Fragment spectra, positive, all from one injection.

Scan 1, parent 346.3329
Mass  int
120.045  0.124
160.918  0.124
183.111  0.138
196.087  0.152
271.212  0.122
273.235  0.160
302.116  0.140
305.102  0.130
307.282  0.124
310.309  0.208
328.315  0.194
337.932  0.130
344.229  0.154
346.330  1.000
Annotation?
Tentative composition C20H44NO3+. Some main peaks are unassigned, so the spectrum may be mixed. RT = 9.1 min

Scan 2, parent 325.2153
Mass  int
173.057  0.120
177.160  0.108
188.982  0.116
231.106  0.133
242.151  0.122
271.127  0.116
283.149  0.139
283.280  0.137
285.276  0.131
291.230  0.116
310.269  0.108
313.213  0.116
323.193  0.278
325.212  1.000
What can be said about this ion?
Tentative composition C20H30NaO2+. Another ion of the same compound would help confirm this. Some main peaks are unassigned, so the spectrum may be mixed. RT = 9.2 min

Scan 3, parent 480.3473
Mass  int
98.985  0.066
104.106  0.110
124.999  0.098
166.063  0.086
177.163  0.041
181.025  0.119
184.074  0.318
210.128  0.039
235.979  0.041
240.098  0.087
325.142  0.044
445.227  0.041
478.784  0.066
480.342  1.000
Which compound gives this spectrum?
Ion C24H51NO6P+, likely [M+H]+ of C24H50NO6P; structure open. Likely class: Glycerophospholipids. RT = 9.4 min.
Fragment ions: 480.342: C24H51NO6P+ precursor; 240.098: C8H19NO5P+; 210.128: C15H16N+; 181.025: C5H10O5P+; 177.163: C13H21+; 166.063: C5H13NO3P+; 124.999: C2H6O4P+; 104.106: C5H14NO+; 98.985: H4O4P+

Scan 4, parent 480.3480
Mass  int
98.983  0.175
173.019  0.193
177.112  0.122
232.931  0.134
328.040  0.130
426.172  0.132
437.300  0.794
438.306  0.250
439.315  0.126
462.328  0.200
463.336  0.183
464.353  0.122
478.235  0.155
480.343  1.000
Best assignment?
Formula candidates: C24H51NO6P+ 0.19. RT = 10.0 min

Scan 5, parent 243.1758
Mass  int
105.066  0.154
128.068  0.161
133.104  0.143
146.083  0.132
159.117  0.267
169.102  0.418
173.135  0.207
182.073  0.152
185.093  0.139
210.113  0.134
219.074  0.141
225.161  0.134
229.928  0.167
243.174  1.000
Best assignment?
Tentative composition C17H23O+. Some main peaks are unassigned, so the spectrum may be mixed. RT = 10.0 min

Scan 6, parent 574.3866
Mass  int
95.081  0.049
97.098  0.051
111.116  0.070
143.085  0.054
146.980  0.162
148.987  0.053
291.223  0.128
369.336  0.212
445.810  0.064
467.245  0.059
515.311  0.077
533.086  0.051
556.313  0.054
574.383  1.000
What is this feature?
Tentative composition C28H58NNaO7P+. RT = 10.2 min

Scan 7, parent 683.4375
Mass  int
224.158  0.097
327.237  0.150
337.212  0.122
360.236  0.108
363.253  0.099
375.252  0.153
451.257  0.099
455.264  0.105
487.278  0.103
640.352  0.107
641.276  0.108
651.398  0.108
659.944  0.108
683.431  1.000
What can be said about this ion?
Tentative composition C35H64NaO11+. Another ion of the same compound would help confirm this. RT = 10.3 min

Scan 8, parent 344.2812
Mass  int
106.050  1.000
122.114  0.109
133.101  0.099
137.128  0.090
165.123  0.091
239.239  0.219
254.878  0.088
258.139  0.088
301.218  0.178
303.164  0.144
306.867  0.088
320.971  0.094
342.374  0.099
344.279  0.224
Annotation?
Tentative composition C19H38NO4+. Likely class: Carboxylic acids and derivatives. RT = 10.3 min.
Fragment ions: 344.279: C19H38NO4+ precursor; 239.239: C16H31O+ (loss of C3H7NO3); 133.101: C10H13+; 106.050: C3H8NO3+

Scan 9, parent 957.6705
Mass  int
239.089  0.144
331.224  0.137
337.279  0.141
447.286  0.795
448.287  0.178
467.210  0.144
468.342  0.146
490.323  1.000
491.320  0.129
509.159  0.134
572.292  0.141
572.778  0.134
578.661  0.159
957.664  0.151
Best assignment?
Tentatively the lipid LPE O-18:0 (C23H50NO6P, [2M+Na]+). Another ion of the same compound would help confirm this. RT = 10.3 min.
Fragment ions: 957.664: C46H100N2NaO12P2+ precursor; 578.661: C40H84N+; 572.292: C21H52NO12P2+

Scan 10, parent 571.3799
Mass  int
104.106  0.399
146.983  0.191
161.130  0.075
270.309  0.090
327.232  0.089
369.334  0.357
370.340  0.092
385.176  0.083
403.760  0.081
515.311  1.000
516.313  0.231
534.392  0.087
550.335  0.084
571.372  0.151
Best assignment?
Losses from the precursor: C4H8 to 515.311. Low-mass fragments fit 104.106 C5H14NO+. RT = 10.4 min

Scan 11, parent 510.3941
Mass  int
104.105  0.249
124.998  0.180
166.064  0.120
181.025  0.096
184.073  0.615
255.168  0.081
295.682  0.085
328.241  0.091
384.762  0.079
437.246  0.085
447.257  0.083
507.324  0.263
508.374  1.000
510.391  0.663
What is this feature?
Ion C26H57NO6P+, likely [M+H]+ of C26H56NO6P; structure open. RT = 10.5 min

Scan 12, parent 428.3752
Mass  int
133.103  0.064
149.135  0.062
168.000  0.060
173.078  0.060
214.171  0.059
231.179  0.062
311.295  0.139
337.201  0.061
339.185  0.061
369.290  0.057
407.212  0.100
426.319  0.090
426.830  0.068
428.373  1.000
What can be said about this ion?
Tentative composition C25H50NO4+. RT = 10.6 min

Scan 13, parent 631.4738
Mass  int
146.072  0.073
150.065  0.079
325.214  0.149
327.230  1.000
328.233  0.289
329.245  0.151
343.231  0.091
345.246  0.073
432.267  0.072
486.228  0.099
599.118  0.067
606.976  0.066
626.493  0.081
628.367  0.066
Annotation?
Tentative composition C40H64NaO4+. This scan alone may not settle the call. RT = 10.6 min.
Fragment ions: 345.246: C22H33O3+

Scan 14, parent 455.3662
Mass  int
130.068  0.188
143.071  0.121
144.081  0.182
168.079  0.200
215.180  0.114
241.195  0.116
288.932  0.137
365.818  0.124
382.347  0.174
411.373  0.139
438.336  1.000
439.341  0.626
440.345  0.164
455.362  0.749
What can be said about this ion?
Formula candidates: C29H47N2O2+ 0.18. Losses from the precursor: NH3 to 438.336, CO2 to 411.373. RT = 11.0 min

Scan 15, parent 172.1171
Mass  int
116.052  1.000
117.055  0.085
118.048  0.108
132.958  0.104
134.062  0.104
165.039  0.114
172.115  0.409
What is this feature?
Ion C9H18NS+, likely [M+H]+ of C9H17NS; structure open. RT = 11.4 min.
Fragment ions: 172.115: C9H18NS+ precursor; 116.052: C5H10NS+ (loss of C4H8)

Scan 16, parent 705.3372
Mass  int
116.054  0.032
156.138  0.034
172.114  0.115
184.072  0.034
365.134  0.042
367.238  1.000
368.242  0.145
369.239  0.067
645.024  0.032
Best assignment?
No confident match or formula. RT = 11.5 min

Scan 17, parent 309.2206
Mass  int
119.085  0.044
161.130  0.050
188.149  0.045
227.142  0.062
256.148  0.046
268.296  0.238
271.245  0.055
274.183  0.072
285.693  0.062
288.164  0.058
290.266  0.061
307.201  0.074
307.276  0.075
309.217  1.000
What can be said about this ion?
Tentative composition C20H30NaO+. Another ion of the same compound would help confirm this. RT = 11.7 min

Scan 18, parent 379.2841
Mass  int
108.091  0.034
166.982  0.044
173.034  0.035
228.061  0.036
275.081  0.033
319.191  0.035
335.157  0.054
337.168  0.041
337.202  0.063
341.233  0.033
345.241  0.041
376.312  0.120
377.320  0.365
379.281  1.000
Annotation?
Composition C21H40NaO4+; not identified further. Another ion of the same compound would help confirm this. RT = 11.9 min

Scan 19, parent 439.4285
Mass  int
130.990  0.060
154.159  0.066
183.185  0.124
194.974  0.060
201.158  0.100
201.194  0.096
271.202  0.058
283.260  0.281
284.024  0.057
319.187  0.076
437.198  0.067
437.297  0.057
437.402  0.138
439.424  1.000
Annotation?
Low-mass fragments fit 154.159 C10H20N+. RT = 12.0 min

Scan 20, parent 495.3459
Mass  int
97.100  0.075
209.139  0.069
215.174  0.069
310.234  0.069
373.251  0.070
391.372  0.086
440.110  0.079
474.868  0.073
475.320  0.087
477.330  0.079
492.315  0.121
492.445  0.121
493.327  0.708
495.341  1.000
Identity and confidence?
Formula candidates: C27H47N2O6+ 0.08. Losses from the precursor: H2O to 477.330. Low-mass fragments fit 97.100 C7H13+. RT = 12.1 min

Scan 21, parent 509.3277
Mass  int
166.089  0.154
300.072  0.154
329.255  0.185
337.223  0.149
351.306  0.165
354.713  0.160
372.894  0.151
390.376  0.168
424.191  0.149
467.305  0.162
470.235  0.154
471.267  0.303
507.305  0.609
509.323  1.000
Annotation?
Unknown. RT = 12.1 min

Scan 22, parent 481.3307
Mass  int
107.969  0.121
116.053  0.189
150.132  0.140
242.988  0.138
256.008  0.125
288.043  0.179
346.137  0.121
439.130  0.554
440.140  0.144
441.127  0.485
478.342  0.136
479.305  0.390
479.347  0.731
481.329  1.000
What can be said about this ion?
Unknown. RT = 12.1 min

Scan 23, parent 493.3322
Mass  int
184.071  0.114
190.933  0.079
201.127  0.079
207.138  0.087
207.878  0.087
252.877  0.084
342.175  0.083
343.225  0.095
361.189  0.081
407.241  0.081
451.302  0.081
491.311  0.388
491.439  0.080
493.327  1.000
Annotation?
No confident match or formula. RT = 12.3 min

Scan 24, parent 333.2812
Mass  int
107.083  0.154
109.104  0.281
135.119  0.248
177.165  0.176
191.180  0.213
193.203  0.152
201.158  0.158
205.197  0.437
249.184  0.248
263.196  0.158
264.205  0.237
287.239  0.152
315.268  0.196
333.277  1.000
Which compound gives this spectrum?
Tentative composition C22H37O2+. Some main peaks are unassigned, so the spectrum may be mixed. RT = 12.5 min

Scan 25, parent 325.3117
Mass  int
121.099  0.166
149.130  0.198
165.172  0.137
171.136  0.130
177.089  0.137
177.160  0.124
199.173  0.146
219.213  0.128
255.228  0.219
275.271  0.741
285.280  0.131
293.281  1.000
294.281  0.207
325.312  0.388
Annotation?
Ion C21H41O2+, likely [M+H]+ of C21H40O2; structure open. Likely class: Fatty Acyls. RT = 12.7 min.
Fragment ions: 325.312: C21H41O2+ precursor; 293.281: C20H37O+ (loss of CH4O); 285.280: C18H37O2+ (loss of C3H4); 275.271: C20H35+ (loss of CH6O2); 171.136: C10H19O2+ (loss of C11H22); 149.130: C11H17+ (loss of C10H24O2)

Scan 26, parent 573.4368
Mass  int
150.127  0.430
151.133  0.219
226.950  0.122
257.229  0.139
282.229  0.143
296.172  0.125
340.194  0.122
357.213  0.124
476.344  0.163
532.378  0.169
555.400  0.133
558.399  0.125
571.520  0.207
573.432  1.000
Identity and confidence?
No annotation. RT = 12.7 min

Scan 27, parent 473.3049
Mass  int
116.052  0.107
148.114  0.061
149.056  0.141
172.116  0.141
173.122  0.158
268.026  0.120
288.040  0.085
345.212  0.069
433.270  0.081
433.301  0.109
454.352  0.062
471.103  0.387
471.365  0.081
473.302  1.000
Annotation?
No confident match or formula. RT = 12.8 min

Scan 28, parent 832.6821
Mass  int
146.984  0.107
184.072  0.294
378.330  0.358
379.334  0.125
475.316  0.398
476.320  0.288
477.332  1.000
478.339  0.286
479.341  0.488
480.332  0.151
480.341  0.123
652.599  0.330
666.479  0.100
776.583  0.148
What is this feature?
Tentatively the lipid PC 39:0 (C47H94NO8P, [M+H]+). RT = 12.9 min.
Fragment ions: 477.332: C25H50O6P+; 475.316: C25H48O6P+; 184.072: C5H15NO4P+; 146.984: C4H4O4P+

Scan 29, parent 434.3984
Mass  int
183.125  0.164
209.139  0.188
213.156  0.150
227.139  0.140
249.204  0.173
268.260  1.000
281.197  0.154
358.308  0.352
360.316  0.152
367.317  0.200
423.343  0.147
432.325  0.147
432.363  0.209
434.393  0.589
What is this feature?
Formula candidates: C28H52NO2+ 0.14. RT = 13.0 min

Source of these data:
Source given for the study: mixed oral bacterial isolates
MS platform: maXis
Material: biofilm extract
Data set: LCMS data from oral isolates during in vitro metabolism of sugar and lactate
Keywords: oral bacteria
